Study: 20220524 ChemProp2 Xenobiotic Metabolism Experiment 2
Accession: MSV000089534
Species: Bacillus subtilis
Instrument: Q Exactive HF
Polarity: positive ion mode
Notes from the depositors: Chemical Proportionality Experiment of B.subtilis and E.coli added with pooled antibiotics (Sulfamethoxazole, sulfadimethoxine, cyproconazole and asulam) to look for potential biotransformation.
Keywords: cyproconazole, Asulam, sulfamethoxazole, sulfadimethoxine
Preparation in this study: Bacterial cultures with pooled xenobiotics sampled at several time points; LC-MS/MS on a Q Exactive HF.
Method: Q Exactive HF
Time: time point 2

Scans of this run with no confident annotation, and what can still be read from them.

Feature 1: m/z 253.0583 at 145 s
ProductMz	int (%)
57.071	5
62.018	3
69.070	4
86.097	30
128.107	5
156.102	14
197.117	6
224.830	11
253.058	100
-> The ion is C12H10N2NaO3+. Another ion of the same compound would help confirm this.

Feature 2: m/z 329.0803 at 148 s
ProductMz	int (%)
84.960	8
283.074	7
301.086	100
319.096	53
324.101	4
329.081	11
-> Best ion formula, uncertain: C21H13O4+.
Peak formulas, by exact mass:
329.081: C21H13O4+ (precursor)
301.086: C20H13O3+ (CO lost)

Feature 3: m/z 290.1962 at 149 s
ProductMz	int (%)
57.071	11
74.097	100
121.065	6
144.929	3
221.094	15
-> The ion is C14H28NO5+. A better scan would help confirm this.
Peak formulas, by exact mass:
121.065: C8H9O+
74.097: C4H12N+
57.071: C4H9+

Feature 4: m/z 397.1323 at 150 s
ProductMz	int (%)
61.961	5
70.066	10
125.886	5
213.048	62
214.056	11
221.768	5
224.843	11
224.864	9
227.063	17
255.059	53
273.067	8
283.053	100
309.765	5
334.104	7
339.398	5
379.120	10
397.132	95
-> Ion C20H21N4O3S+, likely [M+H]+ of C20H20N4O3S; structure open.
Peak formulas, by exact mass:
397.132: C20H21N4O3S+ (precursor)
283.053: C15H11N2O2S+
255.059: C14H11N2OS+
227.063: C13H11N2S+
214.056: C12H10N2S+•
213.048: C12H9N2S+
70.066: C4H8N+

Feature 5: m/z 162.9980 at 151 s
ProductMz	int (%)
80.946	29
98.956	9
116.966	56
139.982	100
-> Likely inorganic or metal-containing ion.

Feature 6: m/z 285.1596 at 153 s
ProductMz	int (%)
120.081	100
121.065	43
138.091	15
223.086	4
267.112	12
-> [M+H]+ of C17H20N2O2; best candidate, uncertain: 2-amino-N-[2-(4-hydroxyphenyl)ethyl]-3-phenylpropanamide, NC(Cc1ccccc1)C(=O)NCCc1ccc(O)cc1.
Peak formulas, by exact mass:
223.086: C14H11N2O+ (C3H10O lost)
138.091: C8H12NO+
121.065: C8H9O+
120.081: C8H10N+
Chance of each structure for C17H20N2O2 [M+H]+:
2-amino-N-[2-(4-hydroxyphenyl)ethyl]-3-phenylpropanamide, NC(Cc1ccccc1)C(=O)NCCc1ccc(O)cc1, p=63%
none of these, p=37%

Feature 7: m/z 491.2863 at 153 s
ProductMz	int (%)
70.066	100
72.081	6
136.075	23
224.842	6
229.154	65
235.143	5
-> Best ion formula, uncertain: C25H39N4O6+.
Peak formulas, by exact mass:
229.154: C11H21N2O3+
136.075: C8H10NO+
72.081: C4H10N+
70.066: C4H8N+

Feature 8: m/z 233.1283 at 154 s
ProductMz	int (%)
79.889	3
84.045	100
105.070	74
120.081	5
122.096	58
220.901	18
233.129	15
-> [M+H]+ of C13H16N2O2, probably 5-oxo-N-(2-phenylethyl)pyrrolidine-2-carboxamide, O=C1CCC(C(=O)NCCc2ccccc2)N1.
Peak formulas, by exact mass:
233.129: C13H17N2O2+ (precursor)
122.096: C8H12N+
120.081: C8H10N+
105.070: C8H9+
84.045: C4H6NO+
Chance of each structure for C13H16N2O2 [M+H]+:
5-oxo-N-(2-phenylethyl)pyrrolidine-2-carboxamide, O=C1CCC(C(=O)NCCc2ccccc2)N1, p=75%
none of these, p=25%

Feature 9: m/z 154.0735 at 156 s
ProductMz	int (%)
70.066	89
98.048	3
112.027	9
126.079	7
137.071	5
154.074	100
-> Neutral losses: C3H6 to 112.027. Low-mass fragments fit 137.071 C7H9N2O+.

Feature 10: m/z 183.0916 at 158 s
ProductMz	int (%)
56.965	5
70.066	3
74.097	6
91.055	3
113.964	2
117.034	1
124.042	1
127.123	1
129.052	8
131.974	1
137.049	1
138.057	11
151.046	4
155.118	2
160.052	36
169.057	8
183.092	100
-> Best ion formula, uncertain: C12H11N2+. Another ion of the same compound would help confirm this.

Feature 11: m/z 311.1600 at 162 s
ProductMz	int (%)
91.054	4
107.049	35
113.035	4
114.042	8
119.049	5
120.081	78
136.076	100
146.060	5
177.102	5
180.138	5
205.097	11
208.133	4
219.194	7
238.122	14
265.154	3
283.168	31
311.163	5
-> Best ion formula, uncertain: C15H23N2O5+.
Peak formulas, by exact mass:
311.163: C15H23N2O5+ (precursor)
208.133: C12H18NO2+
205.097: C11H13N2O2+
180.138: C11H18NO+
177.102: C10H13N2O+
146.060: C9H8NO+
136.076: C8H10NO+
120.081: C8H10N+
119.049: C8H7O+
113.035: C4H5N2O2+
107.049: C7H7O+
91.054: C7H7+

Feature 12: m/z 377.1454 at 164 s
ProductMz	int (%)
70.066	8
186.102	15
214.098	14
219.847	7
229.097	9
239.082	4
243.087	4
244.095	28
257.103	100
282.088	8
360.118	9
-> [M+H]+ of C17H20N4O6, probably Riboflavin, Cc1cc2nc3c(=O)[nH]c(=O)nc-3n(CC(O)C(O)C(O)CO)c2cc1C. Class: Pteridines and derivatives.
Peak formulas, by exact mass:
360.118: C17H18N3O6+ (NH3 lost)
282.088: C15H12N3O3+ (C2H9NO3 lost)
239.082: C14H11N2O2+
229.097: C13H13N2O2+
214.098: C12H12N3O+
186.102: C11H12N3+
70.066: C4H8N+
Chance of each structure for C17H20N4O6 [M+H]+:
Riboflavin, Cc1cc2nc3c(=O)[nH]c(=O)nc-3n(CC(O)C(O)C(O)CO)c2cc1C, p=81%
none of these, p=19%

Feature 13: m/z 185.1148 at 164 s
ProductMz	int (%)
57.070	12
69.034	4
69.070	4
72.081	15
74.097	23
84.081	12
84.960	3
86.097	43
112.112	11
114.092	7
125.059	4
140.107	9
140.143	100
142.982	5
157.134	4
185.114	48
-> Low-mass fragments fit 140.107 C8H14NO+, 114.092 C6H12NO+, 112.112 C7H14N+.

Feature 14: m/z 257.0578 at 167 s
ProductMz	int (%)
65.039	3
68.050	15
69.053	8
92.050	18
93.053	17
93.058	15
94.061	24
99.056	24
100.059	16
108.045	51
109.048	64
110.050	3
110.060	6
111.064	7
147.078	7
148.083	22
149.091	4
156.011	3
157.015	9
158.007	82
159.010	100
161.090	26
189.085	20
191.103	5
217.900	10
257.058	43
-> Low-mass fragments fit 110.060 C6H8NO+, 108.045 C6H6NO+, 99.056 C4H7N2O+, 92.050 C6H6N+.

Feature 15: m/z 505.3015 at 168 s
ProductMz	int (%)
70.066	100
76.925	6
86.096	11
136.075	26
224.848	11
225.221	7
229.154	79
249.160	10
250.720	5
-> Tentatively CCC(C)C(NC(=O)C1CCCN1C(=O)C(NC(=O)C(N)Cc1ccc(O)cc1)C(C)CC)C(=O)O or a related isomer (C26H40N4O6, [M+H]+).
Peak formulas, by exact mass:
249.160: C14H21N2O2+
229.154: C11H21N2O3+
225.221: C15H29O+
136.075: C8H10NO+
86.096: C5H12N+
70.066: C4H8N+

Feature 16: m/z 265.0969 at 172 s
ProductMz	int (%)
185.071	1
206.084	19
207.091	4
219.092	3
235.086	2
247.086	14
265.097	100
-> [M+H]+ of C16H12N2O2, probably Perlolyrine, OCc1ccc(-c2nccc3c2[nH]c2ccccc23)o1.
Peak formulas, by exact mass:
265.097: C16H13N2O2+ (precursor)
247.086: C16H11N2O+ (H2O lost)
235.086: C15H11N2O+ (CH2O lost)
219.092: C15H11N2+ (CH2O2 lost)
207.091: C14H11N2+ (C2H2O2 lost)
206.084: C14H10N2+•
185.071: C11H9N2O+ (C5H4O lost)
Chance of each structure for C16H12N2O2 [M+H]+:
Perlolyrine, OCc1ccc(-c2nccc3c2[nH]c2ccccc23)o1, p=73%
none of these, p=27%
